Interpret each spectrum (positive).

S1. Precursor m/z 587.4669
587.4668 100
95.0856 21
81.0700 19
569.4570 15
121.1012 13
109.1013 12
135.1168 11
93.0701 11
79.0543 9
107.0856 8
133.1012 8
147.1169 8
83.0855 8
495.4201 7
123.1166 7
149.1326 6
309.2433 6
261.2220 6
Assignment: Best ion formula, uncertain: C37H63O5+. tR 255 s. CE 30.
Peaks: 587.4668 C37H63O5+ (precursor) | 569.4570 C37H61O4+ (loss of H2O) | 495.4201 C34H55O2+ (loss of C3H8O3) | 309.2433 C19H33O3+ | 261.2220 C18H29O+ | 149.1326 C11H17+ | 147.1169 C11H15+ | 135.1168 C10H15+ | 133.1012 C10H13+ | 123.1166 C9H15+ | 121.1012 C9H13+ | 109.1013 C8H13+ | 107.0856 C8H11+ | 95.0856 C7H11+ | 93.0701 C7H9+ | 83.0855 C6H11+ | 81.0700 C6H9+ | 79.0543 C6H7+

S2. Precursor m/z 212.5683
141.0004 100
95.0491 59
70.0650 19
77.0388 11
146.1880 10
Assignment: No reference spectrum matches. No confident formula. tR 256 s. CE 30.

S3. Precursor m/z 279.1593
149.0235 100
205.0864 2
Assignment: [M+H]+ of C16H22O4; a weak lead is Dibutyl phthalate, CCCCOC(=O)c1ccccc1C(=O)OCCCC or something close to it. tR 257 s. CE 30.
Peaks: 149.0235 C8H5O3+
Ranked candidates for C16H22O4 [M+H]+: 0.47 Dibutyl phthalate, CCCCOC(=O)c1ccccc1C(=O)OCCCC | 0.08 Diisobutyl phthalate, CC(C)COC(=O)c1ccccc1C(=O)OCC(C)C | 0.06 Octyl hydrogen phthalate, CCCCCCCCOC(=O)c1ccccc1C(=O)O | 0.04 MEHP, CCCCC(CC)COC(=O)c1ccccc1C(=O)O | 0.35 not listed

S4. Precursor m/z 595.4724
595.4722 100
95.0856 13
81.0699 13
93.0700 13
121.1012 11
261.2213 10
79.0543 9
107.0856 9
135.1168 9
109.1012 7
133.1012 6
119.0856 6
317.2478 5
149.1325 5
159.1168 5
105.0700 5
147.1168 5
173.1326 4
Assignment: Best ion formula, uncertain: C39H63O4+. tR 259 s. CE 30.
Peaks: 595.4722 C39H63O4+ (precursor) | 317.2478 C21H33O2+ | 261.2213 C18H29O+ | 173.1326 C13H17+ | 159.1168 C12H15+ | 149.1325 C11H17+ | 147.1168 C11H15+ | 135.1168 C10H15+ | 133.1012 C10H13+ | 121.1012 C9H13+ | 119.0856 C9H11+ | 109.1012 C8H13+ | 107.0856 C8H11+ | 105.0700 C8H9+ | 95.0856 C7H11+ | 93.0700 C7H9+ | 81.0699 C6H9+ | 79.0543 C6H7+

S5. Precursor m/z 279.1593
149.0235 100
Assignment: [M+H]+ of C16H22O4; a weak lead is Dibutyl phthalate, CCCCOC(=O)c1ccccc1C(=O)OCCCC or something close to it. Likely class: Benzene and substituted derivatives. tR 260 s. CE 30.
Peaks: 149.0235 C8H5O3+
Ranked candidates for C16H22O4 [M+H]+: 0.47 Dibutyl phthalate, CCCCOC(=O)c1ccccc1C(=O)OCCCC | 0.07 Diisobutyl phthalate, CC(C)COC(=O)c1ccccc1C(=O)OCC(C)C | 0.05 Octyl hydrogen phthalate, CCCCCCCCOC(=O)c1ccccc1C(=O)O | 0.41 not listed

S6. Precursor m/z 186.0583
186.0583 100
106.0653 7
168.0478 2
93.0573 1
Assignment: Best ion formula, uncertain: C8H12NO2S+. This spectrum alone may not be enough to confirm it. tR 261 s. CE 30.
Peaks: 186.0583 C8H12NO2S+ (precursor) | 168.0478 C8H10NOS+ (loss of H2O) | 106.0653 C7H8N+ (loss of CH4O2S) | 93.0573 C6H7N+•

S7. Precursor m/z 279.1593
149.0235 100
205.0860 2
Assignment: [M+H]+ of C16H22O4; a weak lead is Dibutyl phthalate, CCCCOC(=O)c1ccccc1C(=O)OCCCC or something close to it. Likely class: Benzene and substituted derivatives. tR 262 s. CE 30.
Peaks: 149.0235 C8H5O3+
Ranked candidates for C16H22O4 [M+H]+: 0.48 Dibutyl phthalate, CCCCOC(=O)c1ccccc1C(=O)OCCCC | 0.07 Diisobutyl phthalate, CC(C)COC(=O)c1ccccc1C(=O)OCC(C)C | 0.06 Octyl hydrogen phthalate, CCCCCCCCOC(=O)c1ccccc1C(=O)O | 0.04 MEHP, CCCCC(CC)COC(=O)c1ccccc1C(=O)O | 0.35 not listed

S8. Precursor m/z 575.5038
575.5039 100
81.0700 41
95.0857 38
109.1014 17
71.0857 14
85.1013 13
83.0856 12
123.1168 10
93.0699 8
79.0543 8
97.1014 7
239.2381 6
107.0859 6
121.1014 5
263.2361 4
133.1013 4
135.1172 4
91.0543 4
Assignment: Best ion formula, uncertain: C37H67O4+. This spectrum alone may not be enough to confirm it. tR 263 s. CE 30.
Peaks: 575.5039 C37H67O4+ (precursor) | 239.2381 C16H31O+ | 135.1172 C10H15+ | 133.1013 C10H13+ | 123.1168 C9H15+ | 121.1014 C9H13+ | 109.1014 C8H13+ | 107.0859 C8H11+ | 97.1014 C7H13+ | 95.0857 C7H11+ | 93.0699 C7H9+ | 91.0543 C7H7+ | 85.1013 C6H13+ | 83.0856 C6H11+ | 81.0700 C6H9+ | 79.0543 C6H7+ | 71.0857 C5H11+

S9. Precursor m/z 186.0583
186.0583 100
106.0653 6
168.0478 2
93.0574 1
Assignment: Best ion formula, uncertain: C8H12NO2S+. This spectrum alone may not be enough to confirm it. tR 264 s. CE 30.
Peaks: 186.0583 C8H12NO2S+ (precursor) | 168.0478 C8H10NOS+ (loss of H2O) | 106.0653 C7H8N+ (loss of CH4O2S) | 93.0574 C6H7N+•

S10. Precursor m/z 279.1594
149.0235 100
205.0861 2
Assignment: [M+H]+ of C16H22O4; a weak lead is Dibutyl phthalate, CCCCOC(=O)c1ccccc1C(=O)OCCCC or something close to it. tR 265 s. CE 30.
Peaks: 149.0235 C8H5O3+
Ranked candidates for C16H22O4 [M+H]+: 0.48 Dibutyl phthalate, CCCCOC(=O)c1ccccc1C(=O)OCCCC | 0.07 Diisobutyl phthalate, CC(C)COC(=O)c1ccccc1C(=O)OCC(C)C | 0.05 Octyl hydrogen phthalate, CCCCCCCCOC(=O)c1ccccc1C(=O)O | 0.04 MEHP, CCCCC(CC)COC(=O)c1ccccc1C(=O)O | 0.36 not listed

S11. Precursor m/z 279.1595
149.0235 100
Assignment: [M+H]+ of C16H22O4; a weak lead is Dibutyl phthalate, CCCCOC(=O)c1ccccc1C(=O)OCCCC or something close to it. tR 267 s. CE 30.
Peaks: 149.0235 C8H5O3+
Ranked candidates for C16H22O4 [M+H]+: 0.47 Dibutyl phthalate, CCCCOC(=O)c1ccccc1C(=O)OCCCC | 0.07 Diisobutyl phthalate, CC(C)COC(=O)c1ccccc1C(=O)OCC(C)C | 0.05 Octyl hydrogen phthalate, CCCCCCCCOC(=O)c1ccccc1C(=O)O | 0.04 MEHP, CCCCC(CC)COC(=O)c1ccccc1C(=O)O | 0.37 not listed

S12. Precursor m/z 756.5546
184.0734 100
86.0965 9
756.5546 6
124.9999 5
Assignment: Likely formula C42H78NO8P ([M+H]+, ion C42H79NO8P+). Likely class: Glycerophospholipids. tR 267 s. CE 30.
Peaks: 756.5546 C42H79NO8P+ (precursor) | 184.0734 C5H15NO4P+ | 124.9999 C2H6O4P+ | 86.0965 C5H12N+

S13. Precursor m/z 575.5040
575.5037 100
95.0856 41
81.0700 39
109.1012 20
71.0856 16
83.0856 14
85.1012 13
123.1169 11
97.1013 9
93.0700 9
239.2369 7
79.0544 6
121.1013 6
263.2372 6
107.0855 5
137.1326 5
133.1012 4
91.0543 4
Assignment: Best ion formula, uncertain: C37H67O4+. This spectrum alone may not be enough to confirm it. tR 269 s. CE 30.
Peaks: 575.5037 C37H67O4+ (precursor) | 263.2372 C18H31O+ | 239.2369 C16H31O+ | 137.1326 C10H17+ | 133.1012 C10H13+ | 123.1169 C9H15+ | 121.1013 C9H13+ | 109.1012 C8H13+ | 107.0855 C8H11+ | 97.1013 C7H13+ | 95.0856 C7H11+ | 93.0700 C7H9+ | 91.0543 C7H7+ | 85.1012 C6H13+ | 83.0856 C6H11+ | 81.0700 C6H9+ | 79.0544 C6H7+ | 71.0856 C5H11+

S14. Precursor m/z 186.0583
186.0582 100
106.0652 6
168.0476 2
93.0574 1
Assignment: Best ion formula, uncertain: C8H12NO2S+. This spectrum alone may not be enough to confirm it. tR 269 s. CE 30.
Peaks: 186.0582 C8H12NO2S+ (precursor) | 168.0476 C8H10NOS+ (loss of H2O) | 106.0652 C7H8N+ (loss of CH4O2S) | 93.0574 C6H7N+•

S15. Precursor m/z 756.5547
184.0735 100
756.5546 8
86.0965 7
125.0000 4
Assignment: Likely formula C42H78NO8P ([M+H]+, ion C42H79NO8P+). tR 269 s. CE 30.
Peaks: 756.5546 C42H79NO8P+ (precursor) | 184.0735 C5H15NO4P+ | 86.0965 C5H12N+

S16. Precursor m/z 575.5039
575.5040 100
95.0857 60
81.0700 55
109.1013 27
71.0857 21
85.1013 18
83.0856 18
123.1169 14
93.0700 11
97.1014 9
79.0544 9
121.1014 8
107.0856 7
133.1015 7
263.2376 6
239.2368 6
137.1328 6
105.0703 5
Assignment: Best ion formula, uncertain: C37H67O4+. This spectrum alone may not be enough to confirm it. tR 271 s. CE 30.
Peaks: 575.5040 C37H67O4+ (precursor) | 263.2376 C18H31O+ | 239.2368 C16H31O+ | 137.1328 C10H17+ | 133.1015 C10H13+ | 123.1169 C9H15+ | 121.1014 C9H13+ | 109.1013 C8H13+ | 107.0856 C8H11+ | 105.0703 C8H9+ | 97.1014 C7H13+ | 95.0857 C7H11+ | 93.0700 C7H9+ | 85.1013 C6H13+ | 83.0856 C6H11+ | 81.0700 C6H9+ | 79.0544 C6H7+ | 71.0857 C5H11+

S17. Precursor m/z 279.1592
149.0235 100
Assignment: [M+H]+ of C16H22O4; a weak lead is Dibutyl phthalate, CCCCOC(=O)c1ccccc1C(=O)OCCCC or something close to it. Likely class: Benzene and substituted derivatives. tR 271 s. CE 30.
Peaks: 149.0235 C8H5O3+
Ranked candidates for C16H22O4 [M+H]+: 0.47 Dibutyl phthalate, CCCCOC(=O)c1ccccc1C(=O)OCCCC | 0.07 Diisobutyl phthalate, CC(C)COC(=O)c1ccccc1C(=O)OCC(C)C | 0.06 Octyl hydrogen phthalate, CCCCCCCCOC(=O)c1ccccc1C(=O)O | 0.04 MEHP, CCCCC(CC)COC(=O)c1ccccc1C(=O)O | 0.36 not listed

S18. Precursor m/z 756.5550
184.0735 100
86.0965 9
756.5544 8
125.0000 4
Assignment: Likely formula C42H78NO8P ([M+H]+, ion C42H79NO8P+). Likely class: Glycerophospholipids. tR 272 s. CE 30.
Peaks: 756.5544 C42H79NO8P+ (precursor) | 184.0735 C5H15NO4P+ | 125.0000 C2H6O4P+ | 86.0965 C5H12N+

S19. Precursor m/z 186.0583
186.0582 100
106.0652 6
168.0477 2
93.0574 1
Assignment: Best ion formula, uncertain: C8H12NO2S+. This spectrum alone may not be enough to confirm it. tR 272 s. CE 30.
Peaks: 186.0582 C8H12NO2S+ (precursor) | 168.0477 C8H10NOS+ (loss of H2O) | 106.0652 C7H8N+ (loss of CH4O2S) | 93.0574 C6H7N+•

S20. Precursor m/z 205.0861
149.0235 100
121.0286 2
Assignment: Best ion formula, uncertain: C12H13O3+. tR 273 s. CE 30.
Peaks: 149.0235 C8H5O3+ (loss of C4H8)

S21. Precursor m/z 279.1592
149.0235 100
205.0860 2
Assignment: Likely Dibutyl phthalate, CCCCOC(=O)c1ccccc1C(=O)OCCCC or a close isomer (C16H22O4, [M+H]+). tR 274 s. CE 30.
Peaks: 149.0235 C8H5O3+
Ranked candidates for C16H22O4 [M+H]+: 0.47 Dibutyl phthalate, CCCCOC(=O)c1ccccc1C(=O)OCCCC | 0.08 Diisobutyl phthalate, CC(C)COC(=O)c1ccccc1C(=O)OCC(C)C | 0.06 Octyl hydrogen phthalate, CCCCCCCCOC(=O)c1ccccc1C(=O)O | 0.04 MEHP, CCCCC(CC)COC(=O)c1ccccc1C(=O)O | 0.35 not listed

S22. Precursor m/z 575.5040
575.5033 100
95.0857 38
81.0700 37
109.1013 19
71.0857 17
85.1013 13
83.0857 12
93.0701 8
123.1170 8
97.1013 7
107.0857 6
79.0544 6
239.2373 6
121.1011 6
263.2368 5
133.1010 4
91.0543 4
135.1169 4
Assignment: Best ion formula, uncertain: C37H67O4+. This spectrum alone may not be enough to confirm it. tR 274 s. CE 30.
Peaks: 575.5033 C37H67O4+ (precursor) | 263.2368 C18H31O+ | 239.2373 C16H31O+ | 135.1169 C10H15+ | 133.1010 C10H13+ | 123.1170 C9H15+ | 121.1011 C9H13+ | 109.1013 C8H13+ | 107.0857 C8H11+ | 97.1013 C7H13+ | 95.0857 C7H11+ | 93.0701 C7H9+ | 91.0543 C7H7+ | 85.1013 C6H13+ | 83.0857 C6H11+ | 81.0700 C6H9+ | 79.0544 C6H7+ | 71.0857 C5H11+

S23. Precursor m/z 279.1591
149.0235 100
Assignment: [M+H]+ of C16H22O4; a weak lead is Dibutyl phthalate, CCCCOC(=O)c1ccccc1C(=O)OCCCC or something close to it. tR 276 s. CE 30.
Peaks: 149.0235 C8H5O3+
Ranked candidates for C16H22O4 [M+H]+: 0.48 Dibutyl phthalate, CCCCOC(=O)c1ccccc1C(=O)OCCCC | 0.07 Diisobutyl phthalate, CC(C)COC(=O)c1ccccc1C(=O)OCC(C)C | 0.06 Octyl hydrogen phthalate, CCCCCCCCOC(=O)c1ccccc1C(=O)O | 0.39 not listed

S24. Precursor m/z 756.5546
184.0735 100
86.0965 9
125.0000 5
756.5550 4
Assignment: Likely formula C42H78NO8P ([M+H]+, ion C42H79NO8P+). tR 277 s. CE 30.
Peaks: 756.5550 C42H79NO8P+ (precursor) | 184.0735 C5H15NO4P+ | 125.0000 C2H6O4P+ | 86.0965 C5H12N+

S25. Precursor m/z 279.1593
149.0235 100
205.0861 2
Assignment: [M+H]+ of C16H22O4; a weak lead is Dibutyl phthalate, CCCCOC(=O)c1ccccc1C(=O)OCCCC or something close to it. tR 279 s. CE 30.
Peaks: 149.0235 C8H5O3+
Ranked candidates for C16H22O4 [M+H]+: 0.48 Dibutyl phthalate, CCCCOC(=O)c1ccccc1C(=O)OCCCC | 0.07 Diisobutyl phthalate, CC(C)COC(=O)c1ccccc1C(=O)OCC(C)C | 0.06 Octyl hydrogen phthalate, CCCCCCCCOC(=O)c1ccccc1C(=O)O | 0.04 MEHP, CCCCC(CC)COC(=O)c1ccccc1C(=O)O | 0.35 not listed

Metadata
Sample origin: Arabidopsis thaliana
MS platform: Thermo Q Exactive HF hybrid Orbitrap
Sample: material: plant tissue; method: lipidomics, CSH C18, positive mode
Study: Arabidopsis Nit1 knockout metabolomics
